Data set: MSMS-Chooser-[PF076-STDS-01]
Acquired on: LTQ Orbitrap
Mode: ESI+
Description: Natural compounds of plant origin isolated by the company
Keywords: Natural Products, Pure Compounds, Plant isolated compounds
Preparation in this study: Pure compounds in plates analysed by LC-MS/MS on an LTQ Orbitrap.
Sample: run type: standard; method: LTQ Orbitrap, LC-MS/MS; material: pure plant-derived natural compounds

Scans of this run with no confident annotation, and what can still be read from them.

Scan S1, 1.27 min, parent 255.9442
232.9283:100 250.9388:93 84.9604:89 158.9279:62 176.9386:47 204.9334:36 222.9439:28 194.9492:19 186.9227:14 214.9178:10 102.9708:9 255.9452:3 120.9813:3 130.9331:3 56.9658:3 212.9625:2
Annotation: Likely inorganic or metal-containing ion.

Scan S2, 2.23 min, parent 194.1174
194.1175:100[C11H16NO2+ (precursor)] 135.0442:73[C8H7O2+ (C3H9N lost)] 58.0660:19[C3H8N+] 107.0494:6[C7H7O+ (C4H9NO lost)] 67.9169:2 95.9743:2 60.0748:2
Annotation: [M]+ of C11H16NO2; best candidate, uncertain: (4-carboxyphenyl)methyl-trimethylazanium, C[N+](C)(C)Cc1ccc(C(=O)O)cc1.
Chance of each structure for C11H16NO2 [M]+: (4-carboxyphenyl)methyl-trimethylazanium, C[N+](C)(C)Cc1ccc(C(=O)O)cc1, p=0.58; (3-carboxyphenyl)methyl-trimethylazanium, C[N+](C)(C)Cc1cccc(C(=O)O)c1, p=0.06; other, p=0.36

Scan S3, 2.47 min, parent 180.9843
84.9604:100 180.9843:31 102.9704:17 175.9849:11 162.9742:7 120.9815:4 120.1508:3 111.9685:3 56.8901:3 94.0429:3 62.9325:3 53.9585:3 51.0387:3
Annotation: Likely inorganic or metal-containing ion.

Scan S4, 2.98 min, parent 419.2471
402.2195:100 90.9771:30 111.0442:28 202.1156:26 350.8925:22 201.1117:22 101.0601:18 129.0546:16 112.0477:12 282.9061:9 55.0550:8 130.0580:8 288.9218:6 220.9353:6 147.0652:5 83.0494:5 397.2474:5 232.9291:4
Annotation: The ion is C20H36NO8+. The selected precursor is its M+1 isotope peak.

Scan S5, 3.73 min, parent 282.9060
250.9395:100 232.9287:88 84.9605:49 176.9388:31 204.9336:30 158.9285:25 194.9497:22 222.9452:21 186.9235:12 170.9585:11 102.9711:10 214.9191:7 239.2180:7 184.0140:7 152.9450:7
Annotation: Likely inorganic or metal-containing ion.

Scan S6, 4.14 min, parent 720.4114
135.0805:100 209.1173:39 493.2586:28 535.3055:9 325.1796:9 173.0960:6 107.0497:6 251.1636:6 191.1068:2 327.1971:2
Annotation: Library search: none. Ranked ion formulas (unconfirmed): C35H63NO12P+ (89% of fragment height); C42H58NO9+ (89% of fragment height).

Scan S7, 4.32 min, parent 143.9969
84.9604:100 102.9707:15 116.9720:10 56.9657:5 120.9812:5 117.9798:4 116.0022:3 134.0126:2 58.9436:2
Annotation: Likely inorganic or metal-containing ion.

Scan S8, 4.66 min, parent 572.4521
283.2629:100[C18H35O2+] 572.4515:95[C32H62NO7+ (precursor)] 215.1277:93[C11H19O4+] 97.1016:11[C7H13+] 125.0962:8[C8H13O+] 83.0863:6[C6H11+] 57.0708:5[C4H9+] 71.0865:5[C5H11+] 67.0549:4 215.1068:4 55.0551:3 73.0294:3 107.0860:2 387.9112:2
Annotation: Ion formula probably C32H62NO7+.
Chance of each structure for C32H62NO7 [M]+: CCCCCCCCCCCCCCCC(=O)OCC[N+](C)(CCO)CCOC(=O)CCCCCCCC(=O)O (in silico), p=0.14; other, p=0.86

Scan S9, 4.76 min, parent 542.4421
283.2630:100[C18H35O2+] 215.1279:70[C11H19O4+] 542.4423:40[C31H60NO6+ (precursor)] 57.0708:10[C4H9+] 97.1017:9[C7H13+] 125.0963:7[C8H13O+] 83.0861:5[C6H11+] 67.0549:4[C5H7+] 81.0704:4 55.0551:3 75.9697:3 215.8380:3 155.8405:3 202.7948:3 70.0147:3 71.0864:3 221.0957:3 220.2442:2
Annotation: Ion formula probably C31H60NO6+.
Chance of each structure for C31H60NO6 [M]+: CCCCCCCCCCCCCCCC(=O)OCC[N+](C)(C)CCOC(=O)CCCCCCCC(=O)O (in silico), p=0.15; other, p=0.85

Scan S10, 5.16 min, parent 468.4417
468.4411:100[C29H58NO3+ (precursor)] 311.2945:43[C20H39O2+] 368.3516:42[C23H46NO2+] 102.0919:22[C5H12NO+] 62.0610:12[C2H8NO+] 85.0656:8[C5H9O+] 84.0815:6[C5H10N+] 328.3216:5[C20H42NO2+] 57.0708:5[C4H9+] 81.0708:4[C6H9+] 283.1761:2 123.1173:2[C9H15+] 133.0868:2 89.0602:2 102.9148:2 196.9140:2 97.1013:2 118.0064:2
Annotation: [M+H]+ of C29H57NO3; probably CCCCCCCCCCCCCCCCCC(=O)OCCN1C(C)(C)CC(O)CC1(C)C or a near isomer. Likely class: Fatty Acyls.
Chance of each structure for C29H57NO3 [M+H]+: CCCCCCCCCCCCCCCCCC(=O)OCCN1C(C)(C)CC(O)CC1(C)C, p=0.71; other, p=0.29

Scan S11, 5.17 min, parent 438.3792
239.1487:100[C10H23O6+] 89.0603:90 133.0859:35 177.1124:7 421.3512:7[C23H49O6+ (NH3 lost)] 154.1483:4 57.0708:4[C4H9+] 71.0864:4 114.9170:3
Annotation: Ion C23H52NO6+, likely [M+NH4]+ of C23H48O6; structure open. Likely class: Organooxygen compounds.
Chance of each structure for C23H48O6 [M+NH4]+: 2-[2-[2-[2-(2-tridecoxyethoxy)ethoxy]ethoxy]ethoxy]ethanol, CCCCCCCCCCCCCOCCOCCOCCOCCOCCO, p=0.13; CCCCCCCCCCCC(C)OCCOCCOCCOCCOCCO (in silico), p=0.08; CCCCCCCC(CCCCC)OCCOCCOCCOCCOCCO, p=0.03; other, p=0.76

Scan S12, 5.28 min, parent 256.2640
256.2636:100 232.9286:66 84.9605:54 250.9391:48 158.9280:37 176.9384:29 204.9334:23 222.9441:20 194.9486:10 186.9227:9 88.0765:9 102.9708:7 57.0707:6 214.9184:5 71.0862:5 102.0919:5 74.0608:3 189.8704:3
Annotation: The ion is C16H34NO+. Some main peaks are unassigned, so the spectrum may be mixed.

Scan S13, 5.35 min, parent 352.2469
81.0194:100[CH5O4+] 194.1155:91[C9H17NNaO2+] 165.1131:34[C7H17O4+] 94.0270:26[C3H5NNaO+] 180.1004:16[C8H15NNaO2+] 150.0895:14[C7H13NNaO+] 210.1104:11[C9H17NNaO3+] 122.0583:8[C5H9NNaO+] 108.0426:7[C4H7NNaO+] 90.9772:7 306.2407:6[C17H33NNaO2+ (CH2O2 lost)] 339.9106:6 240.7583:5 215.9021:5 192.1008:5[C9H15NNaO2+]
Annotation: Ion C18H35NNaO4+, likely [M+Na]+ of C18H35NO4; structure open.
Chance of each structure for C18H35NO4 [M+Na]+: CCCCCCCCC1OOC(CCCCCCCC(N)=O)O1 (in silico), p=0.19; other, p=0.81

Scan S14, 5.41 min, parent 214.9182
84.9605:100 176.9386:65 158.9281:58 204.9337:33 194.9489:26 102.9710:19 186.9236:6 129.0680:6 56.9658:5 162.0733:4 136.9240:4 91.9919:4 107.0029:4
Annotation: Likely inorganic or metal-containing ion.

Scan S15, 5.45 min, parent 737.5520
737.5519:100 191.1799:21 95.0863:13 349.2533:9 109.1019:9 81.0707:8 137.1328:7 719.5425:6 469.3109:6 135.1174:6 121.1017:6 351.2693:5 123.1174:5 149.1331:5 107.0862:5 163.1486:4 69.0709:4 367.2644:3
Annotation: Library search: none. Ranked ion formulas (unconfirmed): C43H78O7P+ (100% of fragment height); C50H73O4+ (100% of fragment height). Top candidate: [M+H]+ of C43H77O7P. Under C43H78O7P+: peaks explained: 719.5425 C43H76O6P+, 469.3109 C26H46O5P+, 191.1799 C14H23+, 163.1486 C12H19+, 149.1331 C11H17+, 137.1328 C10H17+, 135.1174 C10H15+, 123.1174 C9H15+, 121.1017 C9H13+, 109.1019 C8H13+, 107.0862 C8H11+, 95.0863 C7H11+, 81.0707 C6H9+, 69.0709 C5H9+. Losses from the precursor: H2O to 719.5425.

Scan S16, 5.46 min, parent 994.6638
369.2796:100[C25H37O2+] 351.2689:42[C25H35O+] 191.1799:24[C14H23+] 429.3008:19[C27H41O4+] 227.1434:9[C16H19O+] 213.1280:8[C15H17O+] 95.0863:8[C7H11+] 163.1486:6[C12H19+] 137.1328:6[C10H17+] 149.0965:6[C10H13O+] 187.1122:5[C13H15O+] 163.0756:5[C10H11O2+] 109.1018:5[C8H13+] 147.0809:5[C10H11O+] 175.1121:4 81.0708:4 255.1748:4 737.5544:4
Annotation: [2M+NH4]+ of C29H44O6; a weak lead is COC(=O)C1OC=C2C(OC(C)=O)CC3C4(C)CCC5C(C)(C)CCCC5(C)C4CC(O)C3(C)C21 or something close to it. Likely class: Prenol lipids. Another ion of the same compound would help confirm this.

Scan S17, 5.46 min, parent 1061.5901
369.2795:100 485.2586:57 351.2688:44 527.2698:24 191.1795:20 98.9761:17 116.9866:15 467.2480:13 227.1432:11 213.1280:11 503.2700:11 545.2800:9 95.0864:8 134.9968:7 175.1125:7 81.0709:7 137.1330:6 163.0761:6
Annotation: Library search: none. No confident formula.

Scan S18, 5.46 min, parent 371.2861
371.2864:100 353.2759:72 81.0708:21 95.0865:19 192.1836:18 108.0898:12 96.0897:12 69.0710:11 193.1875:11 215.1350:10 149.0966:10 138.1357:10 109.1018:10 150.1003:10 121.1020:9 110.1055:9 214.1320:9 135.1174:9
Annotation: Ion formula probably C25H37O2+. The selected precursor is its M+2 isotope peak.

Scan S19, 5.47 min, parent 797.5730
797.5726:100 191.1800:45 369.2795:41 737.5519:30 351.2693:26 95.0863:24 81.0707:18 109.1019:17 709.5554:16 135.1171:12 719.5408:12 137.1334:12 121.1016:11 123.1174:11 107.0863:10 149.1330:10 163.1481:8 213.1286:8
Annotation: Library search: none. No confident formula. Losses from the precursor: C2H4O2 to 737.5519.

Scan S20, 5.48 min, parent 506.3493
369.2795:100[C25H37O2+] 351.2689:36 191.1793:23[C14H23+] 95.0863:13[C7H11+] 429.3011:10[C27H41O4+ (C2H7NO2 lost)] 81.0708:10[C6H9+] 109.1018:9[C8H13+] 213.1284:8[C15H17O+] 137.1327:8[C10H17+] 163.0762:7[C10H11O2+] 163.1481:7[C12H19+] 123.1173:6[C9H15+] 387.2893:6[C25H39O3+] 145.0652:6[C10H9O+] 233.1907:5[C16H25O+] 227.1440:5[C16H19O+] 159.0810:5[C11H11O+] 173.0974:5[C12H13O+]
Annotation: Ion C29H48NO6+, likely [M+NH4]+ of C29H44O6; structure open.
Chance of each structure for C29H44O6 [M+NH4]+: CC(=O)OC1CC2C3(C)CCC4C(C)(C)CCCC4(C)C3CC(O)C2(C)C2C1=COC2OC(C)=O, p=0.20; COC(=O)C1OC=C2C(OC(C)=O)CC3C4(C)CCC5C(C)(C)CCCC5(C)C4CC(O)C3(C)C21, p=0.06; other, p=0.74

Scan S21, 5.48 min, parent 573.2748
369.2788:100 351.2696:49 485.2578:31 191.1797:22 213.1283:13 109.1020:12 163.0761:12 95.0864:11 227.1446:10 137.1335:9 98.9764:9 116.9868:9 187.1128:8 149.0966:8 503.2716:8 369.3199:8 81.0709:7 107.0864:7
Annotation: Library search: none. No confident formula.

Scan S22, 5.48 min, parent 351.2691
351.2690:100[C25H35O+ (precursor)] 227.1434:26[C16H19O+] 213.1276:25[C15H17O+] 95.0862:21[C7H11+] 147.0809:16[C10H11O+] 109.1016:14[C8H13+] 81.0708:13[C6H9+] 187.1121:12[C13H15O+] 137.1330:11[C10H17+] 145.0655:9[C10H9O+] 69.0708:9[C5H9+] 121.0657:9[C8H9O+] 163.1488:8[C12H19+] 201.1284:8[C14H17O+] 157.1015:8[C12H13+] 149.1331:8[C11H17+] 191.1793:7[C14H23+] 143.0862:7[C11H11+]
Annotation: Ion formula probably C25H35O+.
Chance of each structure for C25H36O2 [M+H-H2O]+: CC1(C)CCCC2(C)C1CCC1(C)C2CC(O)C2(C)c3cocc3C=CC12, p=0.12; CC1(C)CCCC2(C)C1CCC1(C)C2CC(O)C2(C)c3occc3C=CC12 (in silico), p=0.03; other, p=0.85

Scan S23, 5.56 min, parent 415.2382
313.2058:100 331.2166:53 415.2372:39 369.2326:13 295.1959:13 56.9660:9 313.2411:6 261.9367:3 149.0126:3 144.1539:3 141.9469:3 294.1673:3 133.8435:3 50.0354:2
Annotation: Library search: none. Ranked ion formulas (unconfirmed): C18H41O6P2+ (72% of fragment height); C19H35N4O4S+ (72% of fragment height). Losses from the precursor: CH2O2 to 369.2326.

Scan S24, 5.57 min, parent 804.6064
89.0606:100[C4H9O2+] 804.6066:68[C40H86NO14+ (precursor)] 133.0863:40[C6H13O3+] 71.0865:36[C5H11+] 57.0710:21[C4H9+] 787.5784:19[C40H83O14+ (NH3 lost)] 85.1022:16[C6H13+] 73.0659:14[C4H9O+] 177.1128:12[C8H17O4+] 87.0451:10[C4H7O2+] 117.0917:9[C6H13O2+] 285.2803:8[C18H37O2+] 83.0866:5[C6H11+] 97.1019:5[C7H13+] 175.0966:4[C8H15O4+] 788.8173:4 591.3586:4 669.9359:4
Annotation: [M+NH4]+ of C40H82O14; a weak lead is CCCCCCCCCCCCCCOCCOCCOCCOCCOCCOCCOCCOCCOCCOCCOCCOCCOCCO or something close to it. Likely class: Organooxygen compounds.
Chance of each structure for C40H82O14 [M+NH4]+: CCCCCCCCCCCCCCOCCOCCOCCOCCOCCOCCOCCOCCOCCOCCOCCOCCOCCO, p=0.50; other, p=0.50

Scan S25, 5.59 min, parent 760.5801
89.0605:100[C4H9O2+] 760.5797:58[C38H82NO13+ (precursor)] 133.0863:46[C6H13O3+] 71.0865:29[C5H11+] 57.0709:26[C4H9+] 743.5507:21[C38H79O13+ (NH3 lost)] 85.1020:21[C6H13+] 177.1124:16[C8H17O4+] 73.0658:13[C4H9O+] 87.0449:12[C4H7O2+] 117.0916:7[C6H13O2+] 285.2793:6[C18H37O2+] 69.0710:6[C5H9+] 329.3060:5[C20H41O3+] 97.1020:3 447.3477:3 111.1173:3 221.1402:2
Annotation: [M+NH4]+ of C38H78O13; a weak lead is CCCCCCCCCCCCCCOCCOCCOCCOCCOCCOCCOCCOCCOCCOCCOCCOCCO or something close to it. Likely class: Organooxygen compounds.
Chance of each structure for C38H78O13 [M+NH4]+: CCCCCCCCCCCCCCOCCOCCOCCOCCOCCOCCOCCOCCOCCOCCOCCOCCO, p=0.52; other, p=0.48
